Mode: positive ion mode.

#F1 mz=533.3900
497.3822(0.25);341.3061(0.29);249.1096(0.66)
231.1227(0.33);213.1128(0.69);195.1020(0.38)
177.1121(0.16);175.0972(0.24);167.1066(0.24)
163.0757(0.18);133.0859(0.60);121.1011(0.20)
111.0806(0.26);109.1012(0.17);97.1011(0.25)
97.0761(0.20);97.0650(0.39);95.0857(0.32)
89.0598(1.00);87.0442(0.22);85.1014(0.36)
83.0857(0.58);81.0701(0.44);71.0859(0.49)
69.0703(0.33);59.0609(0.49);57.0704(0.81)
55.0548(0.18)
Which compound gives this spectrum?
Small ions: 109.1012 C8H13+, 97.1011 C7H13+, 97.0761 C5H9N2+, 95.0857 C7H11+, 89.0598 C4H9O2+, 87.0442 C4H7O2+, 85.1014 C6H13+, 83.0857 C6H11+, 81.0701 C6H9+, 71.0859 C5H11+, 69.0703 C5H9+, 59.0609 C2H7N2+, 57.0704 C4H9+, 55.0548 C4H7+. tR 5.5 min.

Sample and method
Sample origin: Homo sapiens
Instrument: Q Exactive
Sample metadata: material: arm skin swab; method: C18 reverse phase, positive ESI, Q Exactive; extract: ethanol-water (9:1); time: day 5
MassIVE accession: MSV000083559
